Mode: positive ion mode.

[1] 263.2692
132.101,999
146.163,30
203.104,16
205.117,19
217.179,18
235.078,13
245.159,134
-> Ion formula probably C14H35N2O2+. This scan alone may not settle the call. Observed at 20.1 min.

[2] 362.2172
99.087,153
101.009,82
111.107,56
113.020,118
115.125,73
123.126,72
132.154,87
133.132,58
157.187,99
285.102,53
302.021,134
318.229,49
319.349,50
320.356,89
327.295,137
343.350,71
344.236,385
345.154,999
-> The ion is C17H32NO7+. This scan alone may not settle the call. Observed at 20.3 min.

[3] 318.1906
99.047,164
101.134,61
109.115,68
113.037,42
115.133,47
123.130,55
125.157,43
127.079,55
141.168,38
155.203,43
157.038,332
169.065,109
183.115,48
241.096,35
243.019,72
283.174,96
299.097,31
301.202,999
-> The ion is C15H28NO6+. This scan alone may not settle the call. Some main peaks are unassigned, so the spectrum may be mixed. Observed at 20.4 min.

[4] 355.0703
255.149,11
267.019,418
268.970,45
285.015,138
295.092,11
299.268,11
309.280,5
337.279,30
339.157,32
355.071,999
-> Reads as siloxane background ion. This scan alone may not settle the call. Observed at 20.5 min.

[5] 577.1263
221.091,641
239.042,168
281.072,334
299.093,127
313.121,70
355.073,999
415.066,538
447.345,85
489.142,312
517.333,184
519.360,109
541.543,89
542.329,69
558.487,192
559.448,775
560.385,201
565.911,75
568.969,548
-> Reads as siloxane background ion. This scan alone may not settle the call. Observed at 20.5 min.

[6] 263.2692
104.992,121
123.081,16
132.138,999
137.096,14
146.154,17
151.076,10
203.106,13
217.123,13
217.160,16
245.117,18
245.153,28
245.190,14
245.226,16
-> Ion formula probably C14H35N2O2+. Observed at 20.6 min.
Assigned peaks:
132.138 C7H18NO+

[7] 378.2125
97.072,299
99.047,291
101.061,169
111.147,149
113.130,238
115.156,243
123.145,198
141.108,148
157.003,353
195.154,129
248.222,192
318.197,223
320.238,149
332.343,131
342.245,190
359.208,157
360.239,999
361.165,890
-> Ion formula probably C17H32NO8+. This scan alone may not settle the call. Observed at 20.8 min.

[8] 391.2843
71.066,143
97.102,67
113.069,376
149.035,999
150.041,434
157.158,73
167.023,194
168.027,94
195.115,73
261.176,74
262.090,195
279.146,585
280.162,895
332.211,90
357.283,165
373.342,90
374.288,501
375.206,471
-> Ion formula probably C24H39O4+. Some main peaks are unassigned, so the spectrum may be mixed. Observed at 20.8 min.

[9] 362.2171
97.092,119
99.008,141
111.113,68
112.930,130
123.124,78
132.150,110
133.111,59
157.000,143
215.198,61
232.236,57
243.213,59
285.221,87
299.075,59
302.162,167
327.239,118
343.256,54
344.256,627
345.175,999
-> The ion is C17H32NO7+. This scan alone may not settle the call. Observed at 21.1 min.

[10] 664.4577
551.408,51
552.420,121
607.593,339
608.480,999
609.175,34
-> Ion formula probably C42H64O4P+. What was isolated is the M+1 isotope of that ion. Observed at 21.1 min.

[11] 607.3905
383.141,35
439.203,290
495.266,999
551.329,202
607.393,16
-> C38H56O4P+; most likely C38H55O4P as [M+H]+. No structure assigned. Observed at 21.2 min.
Ranked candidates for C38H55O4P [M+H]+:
CC(C)(C)c1ccc(OP(=O)(Oc2ccc(C(C)(C)C)cc2C(C)(C)C)Oc2ccc(C(C)(C)C)cc2C(C)(C)C)cc1 (in silico): 16%
(2-tert-butylphenyl) bis(2,4-ditert-butylphenyl) phosphate, CC(C)(C)c1ccc(OP(=O)(Oc2ccccc2C(C)(C)C)Oc2ccc(C(C)(C)C)cc2C(C)(C)C)c(C(C)(C)C)c1: 4%
none of these: 80%
Assigned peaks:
439.203 C26H32O4P+
495.266 C30H40O4P+
551.329 C34H48O4P+ (C4H8 lost)
607.393 precursor

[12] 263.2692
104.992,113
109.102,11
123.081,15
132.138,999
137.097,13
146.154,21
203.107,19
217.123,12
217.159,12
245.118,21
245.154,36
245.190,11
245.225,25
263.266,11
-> Ion formula probably C14H35N2O2+. Observed at 21.2 min.
Assigned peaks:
132.138 C7H18NO+

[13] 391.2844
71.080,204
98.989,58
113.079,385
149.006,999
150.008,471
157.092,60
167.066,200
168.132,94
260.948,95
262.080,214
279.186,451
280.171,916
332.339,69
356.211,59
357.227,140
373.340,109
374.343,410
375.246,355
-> The ion is C24H39O4+. This scan alone may not settle the call. Some main peaks are unassigned, so the spectrum may be mixed. Observed at 21.4 min.

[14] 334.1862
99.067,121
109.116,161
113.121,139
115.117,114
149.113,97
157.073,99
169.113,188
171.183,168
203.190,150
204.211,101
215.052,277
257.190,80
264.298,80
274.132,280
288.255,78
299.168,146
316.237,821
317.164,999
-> Ion formula probably C15H28NO7+. This scan alone may not settle the call. Observed at 21.4 min.

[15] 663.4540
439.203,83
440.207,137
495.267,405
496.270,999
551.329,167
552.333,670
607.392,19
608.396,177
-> Likely Tris(2,4-di-tert-butylphenyl)phosphate, CC(C)(C)c1ccc(OP(=O)(Oc2ccc(C(C)(C)C)cc2C(C)(C)C)Oc2ccc(C(C)(C)C)cc2C(C)(C)C)c(C(C)(C)C)c1 (C42H63O4P, [M+H]+). Observed at 21.5 min.

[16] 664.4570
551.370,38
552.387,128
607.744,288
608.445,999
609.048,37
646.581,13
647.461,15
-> Ion formula probably C42H64O4P+. What was isolated is the M+1 isotope of that ion. Observed at 21.6 min.

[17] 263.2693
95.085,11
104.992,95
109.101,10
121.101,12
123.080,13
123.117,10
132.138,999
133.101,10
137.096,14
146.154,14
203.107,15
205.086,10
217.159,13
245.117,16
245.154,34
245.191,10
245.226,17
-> Ion formula probably C14H35N2O2+. Observed at 21.7 min.
Assigned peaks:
132.138 C7H18NO+

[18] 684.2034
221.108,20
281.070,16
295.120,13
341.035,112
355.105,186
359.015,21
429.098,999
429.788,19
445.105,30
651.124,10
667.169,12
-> Reads as siloxane background ion. This scan alone may not settle the call. Observed at 21.7 min.

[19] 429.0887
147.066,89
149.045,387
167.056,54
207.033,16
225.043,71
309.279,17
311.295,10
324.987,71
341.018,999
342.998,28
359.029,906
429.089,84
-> Reads as siloxane background ion. Observed at 21.7 min.

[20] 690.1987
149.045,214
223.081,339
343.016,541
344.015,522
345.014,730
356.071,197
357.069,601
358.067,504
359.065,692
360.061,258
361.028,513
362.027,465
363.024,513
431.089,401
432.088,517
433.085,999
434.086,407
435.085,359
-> Candidate ion formulas, none certain: C27H36N3O18+ 0.10. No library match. Observed at 21.8 min.

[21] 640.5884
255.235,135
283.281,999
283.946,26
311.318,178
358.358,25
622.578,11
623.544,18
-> Ion formula probably C39H78NO5+. Some main peaks are unassigned, so the spectrum may be mixed. Observed at 21.9 min.

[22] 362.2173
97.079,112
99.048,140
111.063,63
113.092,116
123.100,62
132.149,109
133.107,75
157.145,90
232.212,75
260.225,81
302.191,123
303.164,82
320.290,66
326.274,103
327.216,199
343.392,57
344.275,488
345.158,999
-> The ion is C17H32NO7+. This scan alone may not settle the call. Observed at 22.0 min.

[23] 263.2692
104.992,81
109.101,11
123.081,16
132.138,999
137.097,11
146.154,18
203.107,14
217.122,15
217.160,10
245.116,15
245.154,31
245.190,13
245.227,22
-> Ion formula probably C14H35N2O2+. Observed at 22.1 min.
Assigned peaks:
132.138 C7H18NO+

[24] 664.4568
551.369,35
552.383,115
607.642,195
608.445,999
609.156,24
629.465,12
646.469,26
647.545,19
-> Ion formula probably C42H64O4P+. What was isolated is the M+1 isotope of that ion. Observed at 22.2 min.

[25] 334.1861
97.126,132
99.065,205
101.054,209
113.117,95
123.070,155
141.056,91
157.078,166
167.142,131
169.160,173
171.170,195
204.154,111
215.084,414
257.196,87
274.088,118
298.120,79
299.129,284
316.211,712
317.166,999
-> Ion formula probably C15H28NO7+. This scan alone may not settle the call. Observed at 22.3 min.

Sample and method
MS platform: LTQ Velos ETD
Study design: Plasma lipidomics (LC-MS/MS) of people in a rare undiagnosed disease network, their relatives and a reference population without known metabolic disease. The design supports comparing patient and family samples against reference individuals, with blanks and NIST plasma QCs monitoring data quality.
Run type: blank
Method: LC-MS/MS lipidomics positive mode
Dataset: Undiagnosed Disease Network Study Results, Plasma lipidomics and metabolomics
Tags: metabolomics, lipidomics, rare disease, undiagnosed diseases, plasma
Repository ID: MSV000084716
